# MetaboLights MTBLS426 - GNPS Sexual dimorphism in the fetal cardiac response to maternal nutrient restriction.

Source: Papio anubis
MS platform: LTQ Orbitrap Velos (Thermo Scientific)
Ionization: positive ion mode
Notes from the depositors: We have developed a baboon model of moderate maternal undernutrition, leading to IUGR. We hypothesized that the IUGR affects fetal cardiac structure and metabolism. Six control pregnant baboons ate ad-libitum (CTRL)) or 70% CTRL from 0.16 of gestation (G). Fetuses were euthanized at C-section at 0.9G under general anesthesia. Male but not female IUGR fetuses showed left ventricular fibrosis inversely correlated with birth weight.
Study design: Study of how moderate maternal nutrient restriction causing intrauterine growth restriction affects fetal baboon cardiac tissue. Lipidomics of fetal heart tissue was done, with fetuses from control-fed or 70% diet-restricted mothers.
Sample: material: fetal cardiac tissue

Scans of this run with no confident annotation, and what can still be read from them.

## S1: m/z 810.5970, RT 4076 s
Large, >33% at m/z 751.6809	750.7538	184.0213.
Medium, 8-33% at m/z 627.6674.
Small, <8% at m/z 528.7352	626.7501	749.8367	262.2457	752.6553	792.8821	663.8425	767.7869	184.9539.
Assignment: Ion formula probably C46H85NO8P+. Some main peaks are unassigned, so the spectrum may be mixed.

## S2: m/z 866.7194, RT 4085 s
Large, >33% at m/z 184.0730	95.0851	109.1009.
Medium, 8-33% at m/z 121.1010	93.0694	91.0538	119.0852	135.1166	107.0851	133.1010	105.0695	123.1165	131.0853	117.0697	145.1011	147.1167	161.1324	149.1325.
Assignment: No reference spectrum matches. No formula scored well. Low-mass fragments fit 161.1324 C12H17+, 149.1325 C11H17+, 147.1167 C11H15+, 145.1011 C11H13+, 135.1166 C10H15+, 133.1010 C10H13+, 131.0853 C10H11+, 123.1165 C9H15+, 121.1010 C9H13+, 119.0852 C9H11+, 117.0697 C9H9+, 109.1009 C8H13+, 107.0851 C8H11+, 105.0695 C8H9+, 95.0851 C7H11+, 93.0694 C7H9+, 91.0538 C7H7+.

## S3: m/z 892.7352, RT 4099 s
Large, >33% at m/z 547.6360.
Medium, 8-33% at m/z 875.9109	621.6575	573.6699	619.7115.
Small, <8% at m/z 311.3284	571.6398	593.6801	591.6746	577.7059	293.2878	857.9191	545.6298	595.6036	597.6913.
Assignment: Ion formula probably C57H98NO6+.
